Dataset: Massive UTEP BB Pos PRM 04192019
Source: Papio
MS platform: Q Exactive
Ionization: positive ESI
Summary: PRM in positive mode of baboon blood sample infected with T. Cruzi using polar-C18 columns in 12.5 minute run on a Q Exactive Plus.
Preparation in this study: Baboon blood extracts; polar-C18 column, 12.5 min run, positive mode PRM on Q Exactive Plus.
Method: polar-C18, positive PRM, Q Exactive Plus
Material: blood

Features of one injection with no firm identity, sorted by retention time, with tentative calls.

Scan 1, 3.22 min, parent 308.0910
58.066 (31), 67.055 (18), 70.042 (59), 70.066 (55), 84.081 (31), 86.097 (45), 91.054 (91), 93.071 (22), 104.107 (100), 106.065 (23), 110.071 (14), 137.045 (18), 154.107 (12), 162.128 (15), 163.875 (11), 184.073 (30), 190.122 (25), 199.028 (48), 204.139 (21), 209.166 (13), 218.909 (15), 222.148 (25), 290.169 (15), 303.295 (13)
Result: Low-mass fragments fit 106.065 C7H8N+, 104.107 C5H14NO+, 93.071 C7H9+, 91.054 C7H7+, 86.097 C5H12N+, 84.081 C5H10N+, 70.066 C4H8N+, 67.055 C5H7+, 58.066 C3H8N+. Formula candidates: C10H18N3O6S+ (81% of fragment height). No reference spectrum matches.

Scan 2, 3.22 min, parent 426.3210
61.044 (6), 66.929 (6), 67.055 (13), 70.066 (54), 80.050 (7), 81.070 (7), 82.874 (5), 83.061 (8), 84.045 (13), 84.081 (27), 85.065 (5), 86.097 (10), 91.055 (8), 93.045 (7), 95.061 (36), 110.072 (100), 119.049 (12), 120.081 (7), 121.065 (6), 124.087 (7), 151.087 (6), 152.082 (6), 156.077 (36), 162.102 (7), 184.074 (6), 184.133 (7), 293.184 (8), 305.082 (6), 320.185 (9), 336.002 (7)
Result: Low-mass fragments fit 120.081 C8H10N+, 95.061 C5H7N2+, 91.055 C7H7+, 86.097 C5H12N+, 84.081 C5H10N+, 84.045 C4H6NO+, 83.061 C4H7N2+, 81.070 C6H9+, 80.050 C5H6N+, 70.066 C4H8N+, 67.055 C5H7+. No confident formula. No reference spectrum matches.

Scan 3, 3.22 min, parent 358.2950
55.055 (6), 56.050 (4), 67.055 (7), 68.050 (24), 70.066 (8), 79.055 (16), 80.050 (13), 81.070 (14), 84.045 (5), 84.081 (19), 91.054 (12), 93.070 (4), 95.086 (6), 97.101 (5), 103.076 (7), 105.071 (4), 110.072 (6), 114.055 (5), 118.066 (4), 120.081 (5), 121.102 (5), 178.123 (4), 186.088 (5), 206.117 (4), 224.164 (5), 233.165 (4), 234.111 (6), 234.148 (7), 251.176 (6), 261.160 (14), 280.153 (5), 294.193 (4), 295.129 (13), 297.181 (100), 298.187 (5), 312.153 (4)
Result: Best ion formula, uncertain: C20H40NO4+. This scan alone may not settle the call.

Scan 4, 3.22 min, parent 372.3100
55.055 (4), 56.050 (7, C3H6N+), 67.055 (15, C5H7+), 68.050 (5, C4H6N+), 70.066 (30, C4H8N+), 72.081 (15, C4H10N+), 73.029 (4), 74.097 (8, C4H12N+), 79.055 (4, C6H7+), 84.045 (13, C4H6NO+), 84.081 (36, C5H10N+), 86.060 (5, C4H8NO+), 86.097 (7, C5H12N+), 89.060 (3), 91.054 (6, C7H7+), 95.049 (3), 95.061 (6), 95.086 (5, C7H11+), 104.107 (5, C5H14NO+), 105.048 (3), 110.072 (6), 116.071 (5, C5H10NO2+), 120.081 (7, C8H10N+), 140.068 (100), 212.165 (6, C12H22NO2+), 222.149 (5), 257.255 (4), 315.189 (4), 354.203 (4)
Result: Best ion formula, uncertain: C21H42NO4+. This scan alone may not settle the call. (p = 0.69)

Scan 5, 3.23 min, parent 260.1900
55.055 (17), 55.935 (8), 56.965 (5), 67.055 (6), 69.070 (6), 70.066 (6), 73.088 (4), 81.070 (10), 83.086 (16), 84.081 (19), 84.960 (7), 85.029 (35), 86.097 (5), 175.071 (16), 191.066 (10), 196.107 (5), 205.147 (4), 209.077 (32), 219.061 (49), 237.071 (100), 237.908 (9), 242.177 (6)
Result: Low-mass fragments fit 84.081 C5H10N+, 83.086 C6H11+, 81.070 C6H9+, 70.066 C4H8N+, 69.070 C5H9+, 67.055 C5H7+, 55.055 C4H7+. No confident formula. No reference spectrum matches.

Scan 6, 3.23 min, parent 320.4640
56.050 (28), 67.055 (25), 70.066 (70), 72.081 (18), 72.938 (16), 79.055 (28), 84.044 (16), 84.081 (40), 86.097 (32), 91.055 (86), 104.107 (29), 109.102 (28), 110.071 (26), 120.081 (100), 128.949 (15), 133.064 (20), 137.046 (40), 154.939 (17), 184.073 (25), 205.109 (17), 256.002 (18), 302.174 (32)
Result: Low-mass fragments fit 109.102 C8H13+, 104.107 C5H14NO+, 91.055 C7H7+, 86.097 C5H12N+, 84.081 C5H10N+, 84.044 C4H6NO+, 79.055 C6H7+, 72.081 C4H10N+, 70.066 C4H8N+, 67.055 C5H7+, 56.050 C3H6N+. No confident formula. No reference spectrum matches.

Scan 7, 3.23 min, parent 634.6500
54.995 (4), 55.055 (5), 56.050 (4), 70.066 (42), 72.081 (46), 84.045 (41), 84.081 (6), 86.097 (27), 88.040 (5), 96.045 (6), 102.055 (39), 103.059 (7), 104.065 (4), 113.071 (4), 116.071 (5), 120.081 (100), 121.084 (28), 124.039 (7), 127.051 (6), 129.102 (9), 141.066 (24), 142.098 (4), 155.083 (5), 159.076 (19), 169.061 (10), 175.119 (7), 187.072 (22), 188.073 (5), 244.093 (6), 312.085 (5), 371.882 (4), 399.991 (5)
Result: Low-mass fragments fit 120.081 C8H10N+, 102.055 C4H8NO2+, 88.040 C3H6NO2+, 86.097 C5H12N+, 84.081 C5H10N+, 84.045 C4H6NO+, 72.081 C4H10N+, 70.066 C4H8N+. Formula candidates: C42H84NO2+ (59% of fragment height). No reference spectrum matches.

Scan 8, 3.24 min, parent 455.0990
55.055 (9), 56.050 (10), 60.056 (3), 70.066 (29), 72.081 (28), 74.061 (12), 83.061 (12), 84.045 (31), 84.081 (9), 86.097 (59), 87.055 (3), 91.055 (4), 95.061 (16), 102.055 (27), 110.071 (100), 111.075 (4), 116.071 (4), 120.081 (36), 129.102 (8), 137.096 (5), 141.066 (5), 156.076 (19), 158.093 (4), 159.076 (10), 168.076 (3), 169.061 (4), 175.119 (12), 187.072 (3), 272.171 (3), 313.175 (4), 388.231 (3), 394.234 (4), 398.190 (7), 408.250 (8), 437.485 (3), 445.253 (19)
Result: Low-mass fragments fit 102.055 C4H8NO2+, 95.061 C5H7N2+, 86.097 C5H12N+, 84.081 C5H10N+, 84.045 C4H6NO+, 83.061 C4H7N2+, 74.061 C3H8NO+, 72.081 C4H10N+, 70.066 C4H8N+, 56.050 C3H6N+, 55.055 C4H7+. No confident formula. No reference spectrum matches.

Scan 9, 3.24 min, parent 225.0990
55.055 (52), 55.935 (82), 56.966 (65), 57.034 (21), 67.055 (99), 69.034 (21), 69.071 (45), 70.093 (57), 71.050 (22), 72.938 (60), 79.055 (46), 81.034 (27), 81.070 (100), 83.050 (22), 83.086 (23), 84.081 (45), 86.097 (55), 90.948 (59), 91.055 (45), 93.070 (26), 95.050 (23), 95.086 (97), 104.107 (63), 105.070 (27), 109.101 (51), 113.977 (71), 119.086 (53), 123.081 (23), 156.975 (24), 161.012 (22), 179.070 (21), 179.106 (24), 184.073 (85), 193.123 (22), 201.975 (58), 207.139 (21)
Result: Losses from the precursor: C2H8NO4P to 84.081. Low-mass fragments fit 119.086 C9H11+, 109.101 C8H13+, 104.107 C5H14NO+, 95.086 C7H11+, 93.070 C7H9+, 91.055 C7H7+, 86.097 C5H12N+, 84.081 C5H10N+, 83.086 C6H11+, 81.070 C6H9+, 79.055 C6H7+, 69.071 C5H9+, 67.055 C5H7+, 57.034 C3H5O+, 55.055 C4H7+. Formula candidates: C9H13N4O3+ (65% of fragment height). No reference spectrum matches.

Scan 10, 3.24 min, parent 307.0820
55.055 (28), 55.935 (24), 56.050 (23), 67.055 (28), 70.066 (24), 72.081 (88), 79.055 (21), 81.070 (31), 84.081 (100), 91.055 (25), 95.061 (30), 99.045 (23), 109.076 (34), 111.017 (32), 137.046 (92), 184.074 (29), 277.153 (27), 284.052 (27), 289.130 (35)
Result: Best ion formula, uncertain: C16H11N4O3+. The call may need more than this one scan.

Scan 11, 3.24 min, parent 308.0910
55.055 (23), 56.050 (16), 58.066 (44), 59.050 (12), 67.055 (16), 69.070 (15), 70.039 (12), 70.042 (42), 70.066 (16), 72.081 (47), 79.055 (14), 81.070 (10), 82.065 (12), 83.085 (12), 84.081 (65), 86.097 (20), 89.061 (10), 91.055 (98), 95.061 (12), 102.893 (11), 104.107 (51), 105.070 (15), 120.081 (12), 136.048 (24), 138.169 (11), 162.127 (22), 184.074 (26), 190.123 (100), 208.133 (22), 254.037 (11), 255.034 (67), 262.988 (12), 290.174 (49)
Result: Best ion formula, uncertain: C17H11N5Na+. This scan alone may not settle the call.

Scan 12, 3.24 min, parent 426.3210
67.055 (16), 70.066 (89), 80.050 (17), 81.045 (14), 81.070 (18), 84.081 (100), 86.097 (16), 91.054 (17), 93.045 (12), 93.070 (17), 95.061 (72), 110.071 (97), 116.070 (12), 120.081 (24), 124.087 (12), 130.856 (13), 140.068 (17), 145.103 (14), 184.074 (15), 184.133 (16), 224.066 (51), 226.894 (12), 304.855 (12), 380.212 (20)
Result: Low-mass fragments fit 116.070 C5H10NO2+, 95.061 C5H7N2+, 93.070 C7H9+, 86.097 C5H12N+, 84.081 C5H10N+, 81.070 C6H9+, 81.045 C4H5N2+, 80.050 C5H6N+, 70.066 C4H8N+, 67.055 C5H7+. No confident formula. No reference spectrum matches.

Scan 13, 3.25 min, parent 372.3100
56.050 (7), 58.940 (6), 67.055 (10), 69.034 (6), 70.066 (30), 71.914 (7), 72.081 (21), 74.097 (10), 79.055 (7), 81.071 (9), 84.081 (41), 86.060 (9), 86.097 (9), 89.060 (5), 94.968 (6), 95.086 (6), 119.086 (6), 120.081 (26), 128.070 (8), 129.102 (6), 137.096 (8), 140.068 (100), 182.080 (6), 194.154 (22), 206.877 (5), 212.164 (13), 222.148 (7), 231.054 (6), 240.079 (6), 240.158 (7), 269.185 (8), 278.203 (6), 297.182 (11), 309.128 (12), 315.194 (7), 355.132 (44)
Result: Best ion formula, uncertain: C21H42NO4+. This scan alone may not settle the call.

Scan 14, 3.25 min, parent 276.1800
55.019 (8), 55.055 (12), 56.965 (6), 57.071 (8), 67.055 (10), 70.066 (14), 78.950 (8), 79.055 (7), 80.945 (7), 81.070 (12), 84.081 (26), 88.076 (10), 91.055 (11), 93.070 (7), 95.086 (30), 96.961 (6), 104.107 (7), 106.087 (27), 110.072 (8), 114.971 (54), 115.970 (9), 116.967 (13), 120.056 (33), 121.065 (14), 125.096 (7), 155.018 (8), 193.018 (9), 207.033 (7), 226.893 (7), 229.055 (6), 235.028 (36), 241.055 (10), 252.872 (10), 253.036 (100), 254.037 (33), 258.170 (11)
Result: Composition C13H26NO5+; not identified further. This scan alone may not settle the call. Much of the strong signal is not assigned to this ion.

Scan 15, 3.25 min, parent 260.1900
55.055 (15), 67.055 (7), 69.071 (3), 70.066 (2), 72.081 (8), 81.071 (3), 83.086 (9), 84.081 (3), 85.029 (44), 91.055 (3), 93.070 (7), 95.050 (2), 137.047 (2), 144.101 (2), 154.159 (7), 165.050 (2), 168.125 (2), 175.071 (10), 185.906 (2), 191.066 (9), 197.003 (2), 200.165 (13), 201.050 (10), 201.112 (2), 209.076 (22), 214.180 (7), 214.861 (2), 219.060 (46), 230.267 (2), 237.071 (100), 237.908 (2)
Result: Low-mass fragments fit 154.159 C10H20N+, 83.086 C6H11+, 72.081 C4H10N+, 67.055 C5H7+, 55.055 C4H7+. No confident formula. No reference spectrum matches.

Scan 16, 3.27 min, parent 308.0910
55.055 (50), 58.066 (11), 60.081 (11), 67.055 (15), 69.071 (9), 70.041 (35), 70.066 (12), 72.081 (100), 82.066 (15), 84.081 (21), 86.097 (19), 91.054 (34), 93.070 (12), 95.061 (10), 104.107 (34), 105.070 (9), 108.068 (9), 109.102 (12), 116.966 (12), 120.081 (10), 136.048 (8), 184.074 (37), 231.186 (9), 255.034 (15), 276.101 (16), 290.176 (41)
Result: Low-mass fragments fit 109.102 C8H13+, 105.070 C8H9+, 104.107 C5H14NO+, 95.061 C5H7N2+, 93.070 C7H9+, 91.054 C7H7+, 86.097 C5H12N+, 84.081 C5H10N+, 82.066 C5H8N+, 72.081 C4H10N+, 70.066 C4H8N+, 69.071 C5H9+, 67.055 C5H7+, 60.081 C3H10N+, 58.066 C3H8N+, 55.055 C4H7+. No confident formula. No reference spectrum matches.
